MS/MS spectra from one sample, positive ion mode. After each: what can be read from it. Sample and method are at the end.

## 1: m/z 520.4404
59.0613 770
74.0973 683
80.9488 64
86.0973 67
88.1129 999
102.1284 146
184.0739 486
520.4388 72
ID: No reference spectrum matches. Formula: undetermined. Low-mass fragments fit 102.1284 C6H16N+, 88.1129 C5H14N+, 86.0973 C5H12N+, 74.0973 C4H12N+, 59.0613 C2H7N2+. RT = 18.1 min

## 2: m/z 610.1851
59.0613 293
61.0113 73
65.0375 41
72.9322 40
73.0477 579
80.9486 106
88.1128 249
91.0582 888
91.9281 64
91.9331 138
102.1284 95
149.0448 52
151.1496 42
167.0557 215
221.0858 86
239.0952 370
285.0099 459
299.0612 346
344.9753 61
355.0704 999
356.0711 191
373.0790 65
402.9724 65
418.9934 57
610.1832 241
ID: Reads as siloxane background ion. RT = 18.2 min

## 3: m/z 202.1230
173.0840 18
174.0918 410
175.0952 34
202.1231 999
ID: Tentatively 6-ethoxy-2,4-dimethylquinoline, CCOc1ccc2nc(C)cc(C)c2c1 (C13H15NO, [M+H]+). RT = 18.2 min.
Candidates for C13H15NO [M+H]+, with the chance of each: 6-ethoxy-2,4-dimethylquinoline, CCOc1ccc2nc(C)cc(C)c2c1 66% | something else 34%
Assigned peaks: 174.0918 C11H12NO+ (C2H4 lost) | 202.1231 C13H16NO+ precursor

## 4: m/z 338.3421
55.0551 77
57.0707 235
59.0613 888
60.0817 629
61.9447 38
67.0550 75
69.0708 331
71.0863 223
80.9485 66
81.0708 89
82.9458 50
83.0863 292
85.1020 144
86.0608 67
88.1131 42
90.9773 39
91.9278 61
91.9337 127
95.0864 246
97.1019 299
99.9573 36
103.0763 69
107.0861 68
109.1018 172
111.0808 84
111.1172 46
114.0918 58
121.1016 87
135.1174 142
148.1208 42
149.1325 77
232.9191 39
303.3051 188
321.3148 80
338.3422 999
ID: Ion C22H44NO+, likely [M+H]+ of C22H43NO; structure open. RT = 18.2 min.
Assigned peaks: 55.0551 C4H7+ | 57.0707 C4H9+ | 60.0817 C3H10N+ | 67.0550 C5H7+ | 69.0708 C5H9+ | 71.0863 C5H11+ | 81.0708 C6H9+ | 83.0863 C6H11+ | 85.1020 C6H13+ | 86.0608 C4H8NO+ | 88.1131 C5H14N+ | 95.0864 C7H11+ | 97.1019 C7H13+ | 107.0861 C8H11+ | 109.1018 C8H13+ | 111.0808 C7H11O+ | 111.1172 C8H15+ | 114.0918 C6H12NO+ | 121.1016 C9H13+ | 135.1174 C10H15+ | 149.1325 C11H17+ (C11H27NO lost) | 303.3051 C22H39+ (H2O + NH3 lost) | 321.3148 C22H41O+ (NH3 lost) | 338.3422 C22H44NO+ precursor

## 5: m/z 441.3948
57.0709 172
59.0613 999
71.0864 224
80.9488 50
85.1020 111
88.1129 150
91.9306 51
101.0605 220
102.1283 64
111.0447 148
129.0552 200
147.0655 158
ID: Ion C27H53O4+, likely [M+H]+ of C27H52O4; structure open. Likely class: Fatty Acyls. RT = 18.2 min.
Candidates for C27H52O4 [M+H]+, with the chance of each: CCCCCCCCCCCCCOC(=O)CCCCC(=O)OCCCCCCCC (in silico) 14% | something else 86%
Assigned peaks: 57.0709 C4H9+ | 71.0864 C5H11+ | 85.1020 C6H13+ | 101.0605 C5H9O2+ | 111.0447 C6H7O2+ | 129.0552 C6H9O3+ | 147.0655 C6H11O4+

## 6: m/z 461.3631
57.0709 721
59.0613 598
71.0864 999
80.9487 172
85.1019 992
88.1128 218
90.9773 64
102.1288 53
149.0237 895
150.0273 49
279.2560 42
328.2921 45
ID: [M+H]+ of C29H48O4; a weak lead is CC(C)CCCCCCCCOC(=O)c1ccccc1C(=O)OCCCCCCCC(C)C or something close to it. Likely class: Benzene and substituted derivatives. RT = 18.2 min.
Candidates for C29H48O4 [M+H]+, with the chance of each: CC(C)CCCCCCCCOC(=O)c1ccccc1C(=O)OCCCCCCCC(C)C 8% | 1-O-decyl 2-O-undecyl benzene-1,2-dicarboxylate, CCCCCCCCCCCOC(=O)c1ccccc1C(=O)OCCCCCCCCCC 8% | CC(C)CCCCCCCCCCOC(=O)c1ccccc1C(=O)OCCCCCC(C)C 5% | 1-O-decyl 2-O-(9-methyldecyl) benzene-1,2-dicarboxylate, CCCCCCCCCCOC(=O)c1ccccc1C(=O)OCCCCCCCCC(C)C 4% | 2-O-(8-methylnonyl) 1-O-undecyl benzene-1,2-dicarboxylate, CCCCCCCCCCCOC(=O)c1ccccc1C(=O)OCCCCCCCC(C)C 3% | something else 72%
Assigned peaks: 57.0709 C4H9+ | 71.0864 C5H11+ | 85.1019 C6H13+ | 149.0237 C8H5O3+

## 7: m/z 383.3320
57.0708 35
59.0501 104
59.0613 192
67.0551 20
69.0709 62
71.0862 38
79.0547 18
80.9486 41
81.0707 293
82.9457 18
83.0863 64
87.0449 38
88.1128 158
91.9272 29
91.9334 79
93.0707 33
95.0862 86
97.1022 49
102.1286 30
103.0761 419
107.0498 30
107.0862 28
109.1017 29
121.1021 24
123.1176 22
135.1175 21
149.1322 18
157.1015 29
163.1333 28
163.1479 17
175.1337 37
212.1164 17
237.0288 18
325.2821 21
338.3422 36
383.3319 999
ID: Ion formula probably C27H43O+. This spectrum alone may not be enough to confirm it. RT = 18.2 min

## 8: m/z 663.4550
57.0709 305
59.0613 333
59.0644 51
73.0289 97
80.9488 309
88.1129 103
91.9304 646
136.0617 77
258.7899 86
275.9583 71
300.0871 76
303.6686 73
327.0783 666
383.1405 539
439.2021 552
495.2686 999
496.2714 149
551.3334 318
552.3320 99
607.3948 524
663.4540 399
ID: [M+H]+ of C42H63O4P, probably Tris(2,4-di-tert-butylphenyl)phosphate, CC(C)(C)c1ccc(OP(=O)(Oc2ccc(C(C)(C)C)cc2C(C)(C)C)Oc2ccc(C(C)(C)C)cc2C(C)(C)C)c(C(C)(C)C)c1. Likely class: Organic phosphoric acids and derivatives. A better scan would help confirm this. RT = 18.2 min.
Candidates for C42H63O4P [M+H]+, with the chance of each: Tris(2,4-di-tert-butylphenyl)phosphate, CC(C)(C)c1ccc(OP(=O)(Oc2ccc(C(C)(C)C)cc2C(C)(C)C)Oc2ccc(C(C)(C)C)cc2C(C)(C)C)c(C(C)(C)C)c1 78% | something else 22%
Assigned peaks: 57.0709 C4H9+ from *C(C)(C)C | 327.0783 C18H16O4P+ | 383.1405 C22H24O4P+ | 495.2686 C30H40O4P+ (C12H24 lost) | 551.3334 C34H48O4P+ (C8H16 lost) | 607.3948 C38H56O4P+ (C4H8 lost) | 663.4540 C42H64O4P+ precursor

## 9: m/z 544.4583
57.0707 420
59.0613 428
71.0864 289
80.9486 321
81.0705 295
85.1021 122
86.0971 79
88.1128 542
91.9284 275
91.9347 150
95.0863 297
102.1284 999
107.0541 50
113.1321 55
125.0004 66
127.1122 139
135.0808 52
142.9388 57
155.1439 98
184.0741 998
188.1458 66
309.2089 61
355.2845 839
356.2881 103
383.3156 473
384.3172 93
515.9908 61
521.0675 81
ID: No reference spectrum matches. Formula: undetermined. Low-mass fragments fit 113.1321 C8H17+, 102.1284 C6H16N+, 95.0863 C7H11+, 88.1128 C5H14N+, 86.0971 C5H12N+, 85.1021 C6H13+, 81.0705 C6H9+, 71.0864 C5H11+, 59.0613 C2H7N2+, 57.0707 C4H9+. RT = 18.2 min

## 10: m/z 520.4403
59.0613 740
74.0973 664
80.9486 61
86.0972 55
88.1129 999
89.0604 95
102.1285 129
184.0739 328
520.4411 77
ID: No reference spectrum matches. Formula: undetermined. Low-mass fragments fit 102.1285 C6H16N+, 89.0604 C4H9O2+, 88.1129 C5H14N+, 86.0972 C5H12N+, 74.0973 C4H12N+, 59.0613 C2H7N2+. RT = 18.3 min

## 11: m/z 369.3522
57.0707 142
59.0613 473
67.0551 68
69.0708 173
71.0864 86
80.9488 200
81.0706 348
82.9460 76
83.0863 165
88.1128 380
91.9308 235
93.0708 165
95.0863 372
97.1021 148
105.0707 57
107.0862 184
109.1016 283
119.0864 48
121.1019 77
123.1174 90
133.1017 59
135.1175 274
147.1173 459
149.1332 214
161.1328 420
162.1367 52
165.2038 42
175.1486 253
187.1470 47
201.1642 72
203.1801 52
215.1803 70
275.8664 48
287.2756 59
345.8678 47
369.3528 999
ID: Ion formula probably C27H45+. Likely class: Steroids and steroid derivatives. RT = 18.4 min.
Assigned peaks: 57.0707 C4H9+ | 67.0551 C5H7+ | 69.0708 C5H9+ | 71.0864 C5H11+ | 81.0706 C6H9+ | 83.0863 C6H11+ | 93.0708 C7H9+ | 95.0863 C7H11+ | 97.1021 C7H13+ | 105.0707 C8H9+ | 107.0862 C8H11+ | 109.1016 C8H13+ | 119.0864 C9H11+ | 121.1019 C9H13+ | 123.1174 C9H15+ | 133.1017 C10H13+ | 135.1175 C10H15+ | 147.1173 C11H15+ | 149.1332 C11H17+ | 161.1328 C12H17+ | 175.1486 C13H19+ (C14H26 lost) | 201.1642 C15H21+ (C12H24 lost) | 203.1801 C15H23+ (C12H22 lost) | 215.1803 C16H23+ (C11H22 lost) | 287.2756 C21H35+ (C6H10 lost) | 369.3528 C27H45+ precursor

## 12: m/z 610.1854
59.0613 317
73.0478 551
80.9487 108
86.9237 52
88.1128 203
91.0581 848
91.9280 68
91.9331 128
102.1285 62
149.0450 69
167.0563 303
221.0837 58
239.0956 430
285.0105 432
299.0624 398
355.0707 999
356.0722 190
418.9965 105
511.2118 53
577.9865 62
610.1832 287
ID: Reads as siloxane background ion. RT = 18.4 min

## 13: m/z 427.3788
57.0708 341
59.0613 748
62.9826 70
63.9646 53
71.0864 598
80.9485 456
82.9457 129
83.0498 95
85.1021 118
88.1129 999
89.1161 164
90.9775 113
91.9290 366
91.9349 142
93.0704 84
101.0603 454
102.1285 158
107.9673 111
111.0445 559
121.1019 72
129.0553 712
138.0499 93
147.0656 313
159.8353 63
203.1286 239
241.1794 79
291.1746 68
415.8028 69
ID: Ion formula C26H51O4+; adduct and structure open. A better scan would help confirm this. Some main peaks are unassigned, so the spectrum may be mixed. RT = 18.4 min

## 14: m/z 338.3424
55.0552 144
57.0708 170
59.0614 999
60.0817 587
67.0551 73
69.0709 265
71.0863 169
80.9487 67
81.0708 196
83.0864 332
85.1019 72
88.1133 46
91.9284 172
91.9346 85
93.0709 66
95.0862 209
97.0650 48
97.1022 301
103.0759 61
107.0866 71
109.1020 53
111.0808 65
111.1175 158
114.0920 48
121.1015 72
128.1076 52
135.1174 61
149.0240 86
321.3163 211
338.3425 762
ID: Ion C22H44NO+, likely [M+H]+ of C22H43NO; structure open. RT = 18.4 min.
Assigned peaks: 55.0552 C4H7+ | 57.0708 C4H9+ | 60.0817 C3H10N+ | 67.0551 C5H7+ | 69.0709 C5H9+ | 71.0863 C5H11+ | 81.0708 C6H9+ | 83.0864 C6H11+ | 85.1019 C6H13+ | 88.1133 C5H14N+ | 93.0709 C7H9+ | 95.0862 C7H11+ | 97.0650 C6H9O+ | 97.1022 C7H13+ | 107.0866 C8H11+ | 109.1020 C8H13+ | 111.0808 C7H11O+ | 111.1175 C8H15+ | 114.0920 C6H12NO+ | 121.1015 C9H13+ | 128.1076 C7H14NO+ | 135.1174 C10H15+ | 321.3163 C22H41O+ (NH3 lost) | 338.3425 C22H44NO+ precursor

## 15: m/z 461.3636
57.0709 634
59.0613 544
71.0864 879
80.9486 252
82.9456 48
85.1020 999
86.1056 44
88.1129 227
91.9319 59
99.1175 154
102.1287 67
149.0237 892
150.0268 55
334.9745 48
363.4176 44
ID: [M+H]+ of C29H48O4; a weak lead is CC(C)CCCCCCCCOC(=O)c1ccccc1C(=O)OCCCCCCCC(C)C or something close to it. Likely class: Benzene and substituted derivatives. RT = 18.4 min.
Candidates for C29H48O4 [M+H]+, with the chance of each: CC(C)CCCCCCCCOC(=O)c1ccccc1C(=O)OCCCCCCCC(C)C 8% | 1-O-decyl 2-O-undecyl benzene-1,2-dicarboxylate, CCCCCCCCCCCOC(=O)c1ccccc1C(=O)OCCCCCCCCCC 8% | CC(C)CCCCCCCCCCOC(=O)c1ccccc1C(=O)OCCCCCC(C)C 5% | 1-O-decyl 2-O-(9-methyldecyl) benzene-1,2-dicarboxylate, CCCCCCCCCCOC(=O)c1ccccc1C(=O)OCCCCCCCCC(C)C 4% | 2-O-(8-methylnonyl) 1-O-undecyl benzene-1,2-dicarboxylate, CCCCCCCCCCCOC(=O)c1ccccc1C(=O)OCCCCCCCC(C)C 3% | something else 72%
Assigned peaks: 57.0709 C4H9+ | 71.0864 C5H11+ | 85.1020 C6H13+ | 99.1175 C7H15+ | 149.0237 C8H5O3+

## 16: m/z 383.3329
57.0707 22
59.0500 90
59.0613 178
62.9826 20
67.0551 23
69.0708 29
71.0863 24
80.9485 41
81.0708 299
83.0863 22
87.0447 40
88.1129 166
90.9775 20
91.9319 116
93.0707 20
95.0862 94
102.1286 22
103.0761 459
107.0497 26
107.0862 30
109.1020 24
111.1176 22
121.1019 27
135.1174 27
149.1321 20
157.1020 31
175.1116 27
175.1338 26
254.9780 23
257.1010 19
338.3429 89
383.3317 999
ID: Ion formula probably C27H43O+. This spectrum alone may not be enough to confirm it. RT = 18.4 min

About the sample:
Sample origin: Homo sapiens
Mass spectrometer: Q-Exactive
Preparation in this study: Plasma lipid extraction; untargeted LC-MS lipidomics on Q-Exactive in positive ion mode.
Clinical group: normal control
Material: plasma
Method: positive mode LC-MS, Q-Exactive
Title: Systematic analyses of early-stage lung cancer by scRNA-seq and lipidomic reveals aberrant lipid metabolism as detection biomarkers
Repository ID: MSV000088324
